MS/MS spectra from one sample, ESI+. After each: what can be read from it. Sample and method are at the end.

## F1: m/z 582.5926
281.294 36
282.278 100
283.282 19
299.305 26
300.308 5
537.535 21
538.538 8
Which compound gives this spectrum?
Mass differences fit C2H7N to 537.535. Tentatively N-[2-(hexadecanoylamino)ethyl]octadecanamide, CCCCCCCCCCCCCCCCCC(=O)NCCNC(=O)CCCCCCCCCCCCCCC or a related isomer (C36H72N2O2, [M+NH4]+). RT = 5.6 min.
Candidates for C36H72N2O2 [M+NH4]+, with the chance of each: N-[2-(hexadecanoylamino)ethyl]octadecanamide, CCCCCCCCCCCCCCCCCC(=O)NCCNC(=O)CCCCCCCCCCCCCCC: 42%; none of these: 58%

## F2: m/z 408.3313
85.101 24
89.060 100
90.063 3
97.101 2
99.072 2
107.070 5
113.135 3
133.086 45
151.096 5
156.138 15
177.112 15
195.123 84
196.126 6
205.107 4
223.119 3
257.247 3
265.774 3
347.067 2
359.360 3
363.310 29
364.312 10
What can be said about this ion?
Mass differences fit CH3NO to 363.310. Tentatively 2-[2-[2-(2-dodecoxyethoxy)ethoxy]ethoxy]ethyl formate, CCCCCCCCCCCCOCCOCCOCCOCCOC=O or a related isomer (C21H42O6, [M+NH4]+). Likely class: Carboxylic acids and derivatives. RT = 5.6 min.
Candidates for C21H42O6 [M+NH4]+, with the chance of each: 2-[2-[2-(2-dodecoxyethoxy)ethoxy]ethoxy]ethyl formate, CCCCCCCCCCCCOCCOCCOCCOCCOC=O: 34%; none of these: 66%

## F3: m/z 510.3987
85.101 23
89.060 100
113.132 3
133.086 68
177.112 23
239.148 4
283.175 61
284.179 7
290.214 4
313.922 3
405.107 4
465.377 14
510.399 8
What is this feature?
Mass differences fit CH3NO to 465.377. C26H56NO8+; most likely C26H52O8 as [M+NH4]+. No structure assigned. RT = 5.7 min

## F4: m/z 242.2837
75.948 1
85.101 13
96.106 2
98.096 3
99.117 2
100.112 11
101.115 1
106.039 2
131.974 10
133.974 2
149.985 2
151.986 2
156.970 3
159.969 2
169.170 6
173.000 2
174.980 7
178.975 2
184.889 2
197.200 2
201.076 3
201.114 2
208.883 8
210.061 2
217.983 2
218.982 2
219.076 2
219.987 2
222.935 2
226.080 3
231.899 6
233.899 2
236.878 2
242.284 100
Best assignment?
Tentative composition C16H36N+. RT = 5.7 min

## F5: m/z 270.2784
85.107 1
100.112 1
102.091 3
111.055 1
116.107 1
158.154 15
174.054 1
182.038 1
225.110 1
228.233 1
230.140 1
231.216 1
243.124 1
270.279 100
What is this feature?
C17H36NO+; most likely C17H35NO as [M+H]+. No structure assigned. RT = 5.7 min.
Candidates for C17H35NO [M+H]+, with the chance of each: 7-methyl-N-octyloctanamide, CCCCCCCCNC(=O)CCCCCC(C)C: 17%; N-octylnonanamide, CCCCCCCCNC(=O)CCCCCCCC: 8%; Capsi-amide, CC(=O)NCCCCCCCCCCCCC(C)C: 7%; N-dodecylpentanamide, CCCCCCCCCCCCNC(=O)CCCC: 6%; N-(propan-2-yl)tetradecanamide, CCCCCCCCCCCCCC(=O)NC(C)C: 4%; none of these: 58%

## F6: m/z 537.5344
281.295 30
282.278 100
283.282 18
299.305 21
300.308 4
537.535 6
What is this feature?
Tentatively N-[2-(hexadecanoylamino)ethyl]hexadecanamide, CCCCCCCCCCCCCCCC(=O)NCCNC(=O)CCCCCCCCCCCCCCC or a related isomer (C34H68N2O2, [M+H]+). Likely class: Fatty Acyls. RT = 5.7 min.
Candidates for C34H68N2O2 [M+H]+, with the chance of each: N-[2-(hexadecanoylamino)ethyl]hexadecanamide, CCCCCCCCCCCCCCCC(=O)NCCNC(=O)CCCCCCCCCCCCCCC: 40%; none of these: 60%

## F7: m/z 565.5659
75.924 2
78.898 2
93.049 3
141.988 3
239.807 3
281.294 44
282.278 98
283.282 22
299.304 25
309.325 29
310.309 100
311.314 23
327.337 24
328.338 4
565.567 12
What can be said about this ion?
Tentatively N-[2-(hexadecanoylamino)ethyl]octadecanamide, CCCCCCCCCCCCCCCCCC(=O)NCCNC(=O)CCCCCCCCCCCCCCC or a related isomer (C36H72N2O2, [M+H]+). Likely class: Fatty Acyls. RT = 5.7 min.
Candidates for C36H72N2O2 [M+H]+, with the chance of each: N-[2-(hexadecanoylamino)ethyl]octadecanamide, CCCCCCCCCCCCCCCCCC(=O)NCCNC(=O)CCCCCCCCCCCCCCC: 43%; none of these: 57%

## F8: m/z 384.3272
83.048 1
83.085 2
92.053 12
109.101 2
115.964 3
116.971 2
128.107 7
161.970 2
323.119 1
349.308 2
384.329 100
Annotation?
Formula: undetermined. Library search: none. RT = 5.7 min

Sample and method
MS platform: Q Exactive
Run type: blank
Title: ONR MouseStudy
